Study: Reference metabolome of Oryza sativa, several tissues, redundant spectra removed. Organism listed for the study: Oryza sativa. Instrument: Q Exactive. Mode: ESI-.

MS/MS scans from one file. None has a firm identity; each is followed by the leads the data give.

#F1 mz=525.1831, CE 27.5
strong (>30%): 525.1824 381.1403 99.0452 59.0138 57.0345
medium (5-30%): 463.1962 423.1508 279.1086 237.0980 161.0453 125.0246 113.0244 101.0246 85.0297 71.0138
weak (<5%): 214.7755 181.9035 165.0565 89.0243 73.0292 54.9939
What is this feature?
Candidate ion formulas, none certain: C21H33O15- 0.84. Under C21H33O15-: peaks explained: 423.1508 C17H27O12-, 381.1403 C15H25O11-, 279.1086 C11H19O8-, 237.0980 C9H17O7-, 165.0565 C9H9O3-, 161.0453 C6H9O5-, 125.0246 C6H5O3-, 113.0244 C5H5O3-, 101.0246 C4H5O3-, 99.0452 C5H7O2-, 89.0243 C3H5O3-, 85.0297 C4H5O2-, 71.0138 C3H3O2-, 59.0138 C2H3O2-, 57.0345 C3H5O-.

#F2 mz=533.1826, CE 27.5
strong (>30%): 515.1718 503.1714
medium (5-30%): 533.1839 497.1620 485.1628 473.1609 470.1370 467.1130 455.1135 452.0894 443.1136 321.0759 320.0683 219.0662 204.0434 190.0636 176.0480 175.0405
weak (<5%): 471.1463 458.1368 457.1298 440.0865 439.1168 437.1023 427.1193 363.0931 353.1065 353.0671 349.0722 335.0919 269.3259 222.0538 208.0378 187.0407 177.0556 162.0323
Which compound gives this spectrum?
Neutral losses: H2O to 515.1718, CH2O to 503.1714. Candidate ion formulas, none certain: C30H29O9- 0.81. Top candidate: [M-H]- of C30H30O9. Under C30H29O9-: fragments: 515.1718 C30H27O8-, 503.1714 C29H27O8-, 497.1620 C30H25O7-, 485.1628 C29H25O7-, 473.1609 C28H25O7-, 471.1463 C28H23O7-, 467.1130 C28H19O7-, 455.1135 C27H19O7-, 443.1136 C26H19O7-, 427.1193 C26H19O6-, 335.0919 C20H15O5-, 321.0759 C19H13O5-, 219.0662 C12H11O4-, 175.0405 C10H7O3-.

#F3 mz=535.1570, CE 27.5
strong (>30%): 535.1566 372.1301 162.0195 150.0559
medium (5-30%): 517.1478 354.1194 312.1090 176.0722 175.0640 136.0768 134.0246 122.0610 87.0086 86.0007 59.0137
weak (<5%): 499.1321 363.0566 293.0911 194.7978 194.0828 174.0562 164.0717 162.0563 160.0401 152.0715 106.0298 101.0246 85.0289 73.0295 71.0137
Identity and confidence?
Neutral losses: H2O to 517.1478. Candidate ion formulas, none certain: C24H27N2O12- 0.74. Top candidate: [M-H]- of C24H28N2O12. Under C24H27N2O12-: fragment formulas: 517.1478 C24H25N2O11-, 372.1301 C16H22NO9-, 354.1194 C16H20NO8-, 312.1090 C14H18NO7-, 176.0722 C10H10NO2-, 162.0563 C9H8NO2-, 160.0401 C9H6NO2-, 152.0715 C8H10NO2-, 150.0559 C8H8NO2-, 136.0768 C8H10NO-, 134.0246 C7H4NO2-, 122.0610 C7H8NO-, 87.0086 C3H3O3-, 71.0137 C3H3O2-, 59.0137 C2H3O2-.

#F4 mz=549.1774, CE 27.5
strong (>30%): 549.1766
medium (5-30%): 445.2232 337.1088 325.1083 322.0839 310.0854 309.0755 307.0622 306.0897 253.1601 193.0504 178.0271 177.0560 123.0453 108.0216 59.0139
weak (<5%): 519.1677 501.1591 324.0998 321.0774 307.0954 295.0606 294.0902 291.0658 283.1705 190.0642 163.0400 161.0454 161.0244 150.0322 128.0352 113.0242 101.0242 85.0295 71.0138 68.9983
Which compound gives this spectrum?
Low-mass fragments fit 128.0352 C5H6NO3-, 123.0453 C7H7O2-, 113.0242 C5H5O3-, 101.0242 C4H5O3-, 85.0295 C4H5O2-, 71.0138 C3H3O2-, 59.0139 C2H3O2-.

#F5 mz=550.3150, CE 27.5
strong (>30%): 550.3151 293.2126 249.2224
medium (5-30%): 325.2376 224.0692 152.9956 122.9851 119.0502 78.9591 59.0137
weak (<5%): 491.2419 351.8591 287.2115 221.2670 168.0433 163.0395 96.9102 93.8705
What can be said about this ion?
Candidate ion formulas, none certain: C26H49NO9P- 0.84. Top candidate: [M-H]- of C26H50NO9P. Under C26H49NO9P-: main product ions: 325.2376 C19H33O4-, 293.2126 C18H29O3-, 249.2224 C17H29O-, 224.0692 C7H15NO5P-, 152.9956 C3H6O5P-, 122.9851 C2H4O4P-, 119.0502 C8H7O-, 78.9591 O3P-, 59.0137 C2H3O2-.

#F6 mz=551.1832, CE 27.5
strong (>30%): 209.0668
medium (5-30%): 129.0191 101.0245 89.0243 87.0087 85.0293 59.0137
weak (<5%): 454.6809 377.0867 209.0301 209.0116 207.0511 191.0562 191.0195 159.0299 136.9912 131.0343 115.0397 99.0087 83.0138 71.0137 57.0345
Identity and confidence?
Low-mass fragments fit 101.0245 C4H5O3-, 89.0243 C3H5O3-, 87.0087 C3H3O3-, 85.0293 C4H5O2-, 59.0137 C2H3O2-.

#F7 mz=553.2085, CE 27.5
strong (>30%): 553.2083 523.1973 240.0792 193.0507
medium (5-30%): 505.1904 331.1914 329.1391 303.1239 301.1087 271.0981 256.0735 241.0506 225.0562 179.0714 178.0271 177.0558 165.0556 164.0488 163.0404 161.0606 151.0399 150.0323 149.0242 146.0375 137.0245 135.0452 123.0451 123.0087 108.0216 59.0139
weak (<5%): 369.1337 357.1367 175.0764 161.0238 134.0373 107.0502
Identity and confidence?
Neutral losses: CH2O to 523.1973. Candidate ion formulas, none certain: C30H33O10- 0.68. Top candidate: [M-H]- of C30H34O10. Under C30H33O10-: main product ions: 523.1973 C29H31O9-, 369.1337 C21H21O6-, 331.1914 C20H27O4-, 329.1391 C19H21O5-, 303.1239 C17H19O5-, 301.1087 C17H17O5-, 271.0981 C16H15O4-, 241.0506 C14H9O4-, 225.0562 C14H9O3-, 193.0507 C10H9O4-, 179.0714 C10H11O3-, 177.0558 C10H9O3-, 175.0764 C11H11O2-, 165.0556 C9H9O3-, 163.0404 C9H7O3-, 161.0606 C10H9O2-, 161.0238 C9H5O3-, 151.0399 C8H7O3-, 149.0242 C8H5O3-, 137.0245 C7H5O3-, 135.0452 C8H7O2-, 123.0451 C7H7O2-, 107.0502 C7H7O-, 59.0139 C2H3O2-.

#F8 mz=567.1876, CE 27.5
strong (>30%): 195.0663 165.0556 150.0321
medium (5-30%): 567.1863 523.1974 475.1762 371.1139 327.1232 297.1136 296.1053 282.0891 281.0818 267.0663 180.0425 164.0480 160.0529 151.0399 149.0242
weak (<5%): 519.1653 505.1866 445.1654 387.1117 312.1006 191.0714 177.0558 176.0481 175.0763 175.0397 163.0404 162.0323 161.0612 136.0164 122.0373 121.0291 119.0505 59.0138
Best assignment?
Likely formula C30H32O11 ([M-H]-, ion C30H31O11-). Estimated probability 0.75.
Peak assignments: 149.0242: C8H5O3- | 150.0321: C8H6O3-• | 151.0399: C8H7O3- | 160.0529: C10H8O2-• | 165.0556: C9H9O3- | 175.0763: C11H11O2- | 177.0558: C10H9O3- | 191.0714: C11H11O3- | 195.0663: C10H11O4- | 267.0663: C16H11O4- | 281.0818: C17H13O4- | 297.1136: C18H17O4- | 327.1232: C19H19O5- | 371.1139: C20H19O7- | 475.1762: C28H27O7- | 523.1974: C29H31O9- | 567.1863: C30H31O11- (precursor)

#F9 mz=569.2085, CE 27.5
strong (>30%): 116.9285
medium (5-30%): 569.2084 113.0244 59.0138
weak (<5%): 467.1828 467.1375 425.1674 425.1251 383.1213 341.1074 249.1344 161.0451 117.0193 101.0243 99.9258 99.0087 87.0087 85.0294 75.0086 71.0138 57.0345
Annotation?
Low-mass fragments fit 113.0244 C5H5O3-, 59.0138 C2H3O2-.

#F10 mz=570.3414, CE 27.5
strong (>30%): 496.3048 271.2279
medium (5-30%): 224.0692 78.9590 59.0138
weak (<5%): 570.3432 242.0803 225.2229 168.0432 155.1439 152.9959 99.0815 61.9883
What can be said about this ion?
A weak lead: LPC 16:0;O, C24H50NO8P, [M+CH3COO]-. Estimated probability 0.78.
Peak assignments: 59.0138: C2H3O2- | 78.9590: O3P- | 224.0692: C7H15NO5P- | 225.2229: C15H29O- | 271.2279: C16H31O3- | 496.3048: C23H47NO8P- | 570.3432: C26H53NO10P- (precursor)

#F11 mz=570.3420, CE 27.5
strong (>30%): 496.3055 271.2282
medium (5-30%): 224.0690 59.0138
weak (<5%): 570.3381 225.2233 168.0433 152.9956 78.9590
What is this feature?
A weak lead: LPC 16:0;O, C24H50NO8P, [M+CH3COO]-. Estimated probability 0.78.
Peak assignments: 59.0138: C2H3O2- | 78.9590: O3P- | 224.0690: C7H15NO5P- | 271.2282: C16H31O3- | 496.3055: C23H47NO8P- | 570.3381: C26H53NO10P- (precursor)

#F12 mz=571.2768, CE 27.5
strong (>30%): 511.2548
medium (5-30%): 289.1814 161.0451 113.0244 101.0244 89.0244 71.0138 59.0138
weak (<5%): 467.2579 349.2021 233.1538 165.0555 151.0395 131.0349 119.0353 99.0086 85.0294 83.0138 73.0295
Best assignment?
Tentative composition C28H43O12-. Estimated probability 0.84.
Peak assignments: 59.0138: C2H3O2- | 71.0138: C3H3O2- | 73.0295: C3H5O2- | 89.0244: C3H5O3- | 101.0244: C4H5O3- | 113.0244: C5H5O3- | 161.0451: C6H9O5- | 289.1814: C18H25O3- | 511.2548: C26H39O10-

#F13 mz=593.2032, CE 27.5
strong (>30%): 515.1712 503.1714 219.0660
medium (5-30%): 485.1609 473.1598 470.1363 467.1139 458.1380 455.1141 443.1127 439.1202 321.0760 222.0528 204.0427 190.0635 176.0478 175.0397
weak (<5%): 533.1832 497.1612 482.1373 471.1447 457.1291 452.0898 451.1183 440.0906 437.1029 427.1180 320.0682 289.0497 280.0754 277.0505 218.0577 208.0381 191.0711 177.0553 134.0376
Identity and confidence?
Tentative composition C32H33O11-. Estimated probability 0.61.
Peak assignments: 175.0397: C10H7O3- | 176.0478: C10H8O3-• | 190.0635: C11H10O3-• | 204.0427: C11H8O4-• | 219.0660: C12H11O4- | 277.0505: C17H9O4- | 321.0760: C19H13O5- | 443.1127: C26H19O7- | 458.1380: C27H22O7-• | 470.1363: C28H22O7-• | 471.1447: C28H23O7- | 473.1598: C28H25O7- | 485.1609: C29H25O7- | 497.1612: C30H25O7- | 503.1714: C29H27O8- | 515.1712: C30H27O8- | 533.1832: C30H29O9-

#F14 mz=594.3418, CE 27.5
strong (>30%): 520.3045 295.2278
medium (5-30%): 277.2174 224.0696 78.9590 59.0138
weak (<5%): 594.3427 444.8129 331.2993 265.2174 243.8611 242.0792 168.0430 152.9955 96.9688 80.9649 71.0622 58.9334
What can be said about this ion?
A weak lead: LPC 18:2;O, C26H50NO8P, [M+CH3COO]-. Estimated probability 0.85.
Peak assignments: 59.0138: C2H3O2- | 78.9590: O3P- | 224.0696: C7H15NO5P- | 277.2174: C18H29O2- | 295.2278: C18H31O3- | 520.3045: C25H47NO8P- | 594.3427: C28H53NO10P- (precursor)

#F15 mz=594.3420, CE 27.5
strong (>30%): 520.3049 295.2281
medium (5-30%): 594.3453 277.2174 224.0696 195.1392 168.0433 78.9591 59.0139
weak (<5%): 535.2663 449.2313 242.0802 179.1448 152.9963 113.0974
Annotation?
A weak lead: LPC 18:2;O, C26H50NO8P, [M+CH3COO]-. Estimated probability 0.86.
Peak assignments: 59.0139: C2H3O2- | 78.9591: O3P- | 168.0433: C4H11NO4P- | 195.1392: C12H19O2- | 224.0696: C7H15NO5P- | 277.2174: C18H29O2- | 295.2281: C18H31O3- | 520.3049: C25H47NO8P- | 594.3453: C28H53NO10P- (precursor)

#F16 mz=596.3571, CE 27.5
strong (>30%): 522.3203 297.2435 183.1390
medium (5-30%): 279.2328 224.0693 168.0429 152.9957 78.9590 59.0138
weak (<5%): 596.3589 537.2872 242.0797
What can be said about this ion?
A weak lead: LPC 18:1;O, C26H52NO8P, [M+CH3COO]-. Estimated probability 0.57.
Peak assignments: 59.0138: C2H3O2- | 78.9590: O3P- | 152.9957: C3H6O5P- | 168.0429: C4H11NO4P- | 183.1390: C11H19O2- | 224.0693: C7H15NO5P- | 279.2328: C18H31O2- | 297.2435: C18H33O3- | 522.3203: C25H49NO8P- | 596.3589: C28H55NO10P- (precursor)
